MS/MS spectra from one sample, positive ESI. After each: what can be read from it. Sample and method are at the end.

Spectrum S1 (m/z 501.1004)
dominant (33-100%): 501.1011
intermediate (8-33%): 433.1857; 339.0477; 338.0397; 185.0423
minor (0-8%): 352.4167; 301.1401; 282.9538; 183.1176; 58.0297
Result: Losses from the precursor: C6H10O5 to 339.0477. Assigned ions: 339.0477 C16H12NaO7+, 185.0423 C6H10NaO5+. Tentatively Isorhamnetin-3-O-glucoside, COc1cc(-c2oc3cc(O)cc(O)c3c(=O)c2OC2OC(CO)C(O)C(O)C2O)ccc1O or a related isomer (C22H22O12, [M+Na]+). Class: Flavonoids. Elutes at 2.8 min.
Candidates for C22H22O12 [M+Na]+, with the chance of each: Isorhamnetin-3-O-glucoside, COc1cc(-c2oc3cc(O)cc(O)c3c(=O)c2OC2OC(CO)C(O)C(O)C2O)ccc1O, p=0.63; Rhamnetin 3-galactoside, COc1cc(O)c2c(=O)c(OC3OC(CO)C(O)C(O)C3O)c(-c3ccc(O)c(O)c3)oc2c1, p=0.20; none of these, p=0.17

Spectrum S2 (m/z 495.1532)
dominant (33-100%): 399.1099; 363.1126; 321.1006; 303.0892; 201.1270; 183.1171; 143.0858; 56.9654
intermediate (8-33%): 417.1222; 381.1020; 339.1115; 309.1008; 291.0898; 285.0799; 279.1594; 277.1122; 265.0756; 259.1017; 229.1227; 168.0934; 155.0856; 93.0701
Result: Likely calcium adduct ion: CaC17H32N4O8Cl+. Elutes at 2.8 min.

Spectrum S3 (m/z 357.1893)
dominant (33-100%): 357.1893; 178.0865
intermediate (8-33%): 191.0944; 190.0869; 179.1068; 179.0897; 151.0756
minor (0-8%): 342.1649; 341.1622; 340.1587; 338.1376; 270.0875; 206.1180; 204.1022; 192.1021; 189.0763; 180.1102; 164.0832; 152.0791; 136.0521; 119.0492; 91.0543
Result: Ion formula C21H26NO4+; adduct and structure open. Class: Protoberberine alkaloids and derivatives. What was isolated is the M+1 isotope of that ion. Elutes at 2.8 min.

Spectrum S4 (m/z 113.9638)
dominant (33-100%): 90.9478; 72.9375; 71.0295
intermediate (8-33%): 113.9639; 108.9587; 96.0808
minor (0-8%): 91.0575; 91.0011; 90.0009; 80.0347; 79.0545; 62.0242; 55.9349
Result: Likely iron adduct ion: FeC2H4NO+. Elutes at 2.8 min.

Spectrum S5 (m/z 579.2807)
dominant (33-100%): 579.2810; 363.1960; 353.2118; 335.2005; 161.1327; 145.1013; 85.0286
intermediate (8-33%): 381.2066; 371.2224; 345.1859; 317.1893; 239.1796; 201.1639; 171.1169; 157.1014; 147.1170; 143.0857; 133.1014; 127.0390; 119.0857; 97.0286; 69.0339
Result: Fragment formulas: 353.2118 C23H29O3+, 335.2005 C23H27O2+, 161.1327 C12H17+, 85.0286 C4H5O2+. [M+H]+ of C30H42O11; probably Hellebrigenin glucoside, CC12CCC3C(CCC4(O)CC(OC5OC(CO)C(O)C(O)C5O)CCC34C=O)C1(O)CCC2c1ccc(=O)oc1 or a near isomer. Class: Steroids and steroid derivatives. Elutes at 2.8 min.
Candidates for C30H42O11 [M+H]+, with the chance of each: Hellebrigenin glucoside, CC12CCC3C(CCC4(O)CC(OC5OC(CO)C(O)C(O)C5O)CCC34C=O)C1(O)CCC2c1ccc(=O)oc1, p=0.18; CC12CCC3C(CCC4CC(OC5OC(CO)C(O)C(O)C5O)CCC43C=O)C1(O)CC(O)C2c1ccc(=O)oc1, p=0.04; none of these, p=0.78

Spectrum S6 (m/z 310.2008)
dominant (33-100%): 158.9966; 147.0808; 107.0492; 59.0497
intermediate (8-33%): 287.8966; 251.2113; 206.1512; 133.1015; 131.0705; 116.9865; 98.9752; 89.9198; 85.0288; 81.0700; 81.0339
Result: Tentative composition C17H28NO4+. Elutes at 2.9 min.

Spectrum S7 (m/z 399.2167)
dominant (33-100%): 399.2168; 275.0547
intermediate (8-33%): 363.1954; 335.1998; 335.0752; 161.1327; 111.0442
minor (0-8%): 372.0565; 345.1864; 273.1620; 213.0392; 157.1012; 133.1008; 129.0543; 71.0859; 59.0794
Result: Losses from the precursor: 2 H2O to 363.1954, CH2O2 + H2O to 335.1998. Fragment formulas: 363.1954 C24H27O3+, 335.1998 C23H27O2+, 161.1327 C12H17+, 111.0442 C6H7O2+. Tentative composition C24H31O5+. Elutes at 2.9 min.

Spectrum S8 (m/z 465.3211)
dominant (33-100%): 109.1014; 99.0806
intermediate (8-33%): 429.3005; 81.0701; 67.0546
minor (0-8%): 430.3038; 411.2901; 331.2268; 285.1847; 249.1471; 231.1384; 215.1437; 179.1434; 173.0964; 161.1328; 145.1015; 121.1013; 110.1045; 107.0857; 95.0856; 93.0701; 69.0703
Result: Losses from the precursor: 2 H2O to 429.3005. Tentatively Ecdysone, CC(C(O)CCC(C)(C)O)C1CCC2(O)C3=CC(=O)C4CC(O)C(O)CC4(C)C3CCC12C or a related isomer (C27H44O6, [M+H]+). Class: Steroids and steroid derivatives. Elutes at 2.9 min.
Candidates for C27H44O6 [M+H]+, with the chance of each: Ecdysone, CC(C(O)CCC(C)(C)O)C1CCC2(O)C3=CC(=O)C4CC(O)C(O)CC4(C)C3CCC12C, p=0.30; CC(C)(O)CCC(O)C(C)(O)C1CCC2C3=CC(=O)C4CC(O)C(O)CC4(C)C3CCC21C, p=0.19; 2-Deoxy-20-hydroxyecdysone, CC(C)(O)CCC(O)C(C)(O)C1CCC2(O)C3=CC(=O)C4CC(O)CCC4(C)C3CCC12C, p=0.05; Ponasterone A, CC(C)CCC(O)C(C)(O)C1CCC2(O)C3=CC(=O)C4CC(O)C(O)CC4(C)C3CCC12C, p=0.04; none of these, p=0.42

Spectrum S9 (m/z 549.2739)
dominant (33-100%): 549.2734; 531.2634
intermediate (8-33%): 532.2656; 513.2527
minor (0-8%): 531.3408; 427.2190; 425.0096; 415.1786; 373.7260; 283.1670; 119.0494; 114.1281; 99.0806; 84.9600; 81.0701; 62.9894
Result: Losses from the precursor: H2O to 531.2634, 2 H2O to 513.2527. Ranked ion formulas (unconfirmed): C33H38N2NaO4+ (67% of fragment height); C35H37N2O4+ (62% of fragment height). The first would be C33H38N2O4 as [M+Na]+. Assuming C33H38N2NaO4+: peaks explained: 531.2634 C33H36N2NaO3+, 427.2190 C31H27N2+, 415.1786 C27H24N2NaO+, 283.1670 C17H24NaO2+, 99.0806 C6H11O+, 81.0701 C6H9+. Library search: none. Elutes at 3.0 min.

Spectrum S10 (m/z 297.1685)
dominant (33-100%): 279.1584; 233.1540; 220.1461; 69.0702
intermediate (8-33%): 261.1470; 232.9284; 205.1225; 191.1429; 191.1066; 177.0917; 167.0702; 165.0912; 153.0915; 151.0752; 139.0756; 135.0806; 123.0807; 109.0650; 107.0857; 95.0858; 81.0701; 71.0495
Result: Losses from the precursor: H2O to 279.1584, 2 H2O to 261.1470. Small ions: 123.0807 C8H11O+, 95.0858 C7H11+, 69.0702 C5H9+. No formula scored well. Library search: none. Elutes at 3.0 min.

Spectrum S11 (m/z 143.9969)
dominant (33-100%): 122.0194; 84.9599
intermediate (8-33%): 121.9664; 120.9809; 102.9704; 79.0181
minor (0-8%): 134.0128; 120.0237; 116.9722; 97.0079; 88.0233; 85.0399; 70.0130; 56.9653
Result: Likely inorganic or metal-containing ion. This scan alone may not settle the call. Elutes at 3.0 min.

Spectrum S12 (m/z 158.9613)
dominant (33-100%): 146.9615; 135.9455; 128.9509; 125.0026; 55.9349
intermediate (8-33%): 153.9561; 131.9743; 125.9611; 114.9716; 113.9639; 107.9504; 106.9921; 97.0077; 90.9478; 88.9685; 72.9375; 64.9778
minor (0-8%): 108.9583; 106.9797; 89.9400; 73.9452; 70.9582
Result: Likely inorganic or metal-containing ion. Elutes at 3.0 min.

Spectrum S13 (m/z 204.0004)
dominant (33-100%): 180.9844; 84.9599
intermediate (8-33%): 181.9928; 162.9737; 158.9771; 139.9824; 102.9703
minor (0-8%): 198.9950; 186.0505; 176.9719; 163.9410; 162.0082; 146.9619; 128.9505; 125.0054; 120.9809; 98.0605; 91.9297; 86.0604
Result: Likely inorganic or metal-containing ion. Elutes at 3.0 min.

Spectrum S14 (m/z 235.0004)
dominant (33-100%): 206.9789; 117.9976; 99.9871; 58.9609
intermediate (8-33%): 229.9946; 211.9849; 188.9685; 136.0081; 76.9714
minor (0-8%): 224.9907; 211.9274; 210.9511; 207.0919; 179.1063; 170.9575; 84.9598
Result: Likely inorganic or metal-containing ion. Elutes at 3.0 min.

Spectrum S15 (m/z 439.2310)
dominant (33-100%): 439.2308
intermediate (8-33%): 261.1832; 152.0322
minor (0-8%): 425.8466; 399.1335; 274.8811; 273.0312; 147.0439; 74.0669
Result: Tentative composition C21H36NaO8+. Elutes at 3.1 min.

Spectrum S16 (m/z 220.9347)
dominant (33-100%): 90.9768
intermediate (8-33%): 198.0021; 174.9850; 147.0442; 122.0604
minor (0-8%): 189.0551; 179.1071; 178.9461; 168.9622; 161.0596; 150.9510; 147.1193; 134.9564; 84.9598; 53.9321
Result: Likely inorganic or metal-containing ion. This scan alone may not settle the call. Elutes at 3.1 min.

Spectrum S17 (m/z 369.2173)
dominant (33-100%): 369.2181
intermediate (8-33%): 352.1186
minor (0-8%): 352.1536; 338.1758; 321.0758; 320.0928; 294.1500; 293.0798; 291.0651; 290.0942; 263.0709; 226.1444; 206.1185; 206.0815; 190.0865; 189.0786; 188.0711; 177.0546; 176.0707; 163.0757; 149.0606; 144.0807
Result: Main product ions: 338.1758 C21H24NO3+, 226.1444 C12H20NO3+, 190.0865 C11H12NO2+, 188.0711 C11H10NO2+, 177.0546 C10H9O3+, 144.0807 C10H10N+. C22H29N2O3+; most likely C22H28N2O3 as [M+H]+. No structure assigned. Elutes at 3.1 min.

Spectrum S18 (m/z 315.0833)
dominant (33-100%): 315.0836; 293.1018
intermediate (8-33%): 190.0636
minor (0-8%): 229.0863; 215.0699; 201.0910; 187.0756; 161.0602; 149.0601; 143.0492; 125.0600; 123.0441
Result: Tentative composition C15H16NaO6+. Another ion of the same compound would help confirm this. Elutes at 3.1 min.

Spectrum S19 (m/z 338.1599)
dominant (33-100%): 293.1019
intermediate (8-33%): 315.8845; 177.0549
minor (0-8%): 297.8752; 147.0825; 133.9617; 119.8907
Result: Losses from the precursor: C2H7N to 293.1019. Peaks explained: 293.1019 C15H17O6+, 177.0549 C10H9O3+. Tentative composition C17H24NO6+. Elutes at 3.2 min.

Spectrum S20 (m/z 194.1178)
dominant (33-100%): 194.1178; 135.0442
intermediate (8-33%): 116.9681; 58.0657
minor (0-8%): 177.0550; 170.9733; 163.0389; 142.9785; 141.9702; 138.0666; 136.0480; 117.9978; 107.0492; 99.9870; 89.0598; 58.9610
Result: Losses from the precursor: C3H9N to 135.0442. Ion formula C11H16NO2+; adduct and structure open. This scan alone may not settle the call. Elutes at 3.2 min.
Candidates, with the chance of each: (3-carboxyphenyl)methyl-trimethylazanium, C[N+](C)(C)Cc1cccc(C(=O)O)c1 as [M]+, p=0.32; (4-carboxyphenyl)methyl-trimethylazanium, C[N+](C)(C)Cc1ccc(C(=O)O)cc1 as [M]+, p=0.19; 1,3-Benzodioxolylbutanamine, CCC(N)Cc1ccc2c(c1)OCO2 as [M+H]+, p=0.04; none of these, p=0.45

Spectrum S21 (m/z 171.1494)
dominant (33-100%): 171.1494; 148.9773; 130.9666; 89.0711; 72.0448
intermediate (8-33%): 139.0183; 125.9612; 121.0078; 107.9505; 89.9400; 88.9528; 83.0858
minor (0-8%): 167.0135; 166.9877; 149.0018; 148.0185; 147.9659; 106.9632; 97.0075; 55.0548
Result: Peaks explained: 89.0711 C3H9N2O+, 72.0448 C3H6NO+. Tentative composition C9H19N2O+. Some main peaks are unassigned, so the spectrum may be mixed. Elutes at 3.2 min.

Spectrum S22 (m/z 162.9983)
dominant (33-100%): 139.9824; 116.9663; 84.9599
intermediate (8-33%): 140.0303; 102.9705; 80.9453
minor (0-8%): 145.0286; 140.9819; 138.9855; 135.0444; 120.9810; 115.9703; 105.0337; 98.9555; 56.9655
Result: Likely inorganic or metal-containing ion. This scan alone may not settle the call. Elutes at 3.2 min.

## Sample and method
Acquired on: Q-Exactive plus
This injection: material: NIH standard mixture; dose: concentration level 1; run type: standard; method: MS1 resolution 35K, TOP4
Dataset: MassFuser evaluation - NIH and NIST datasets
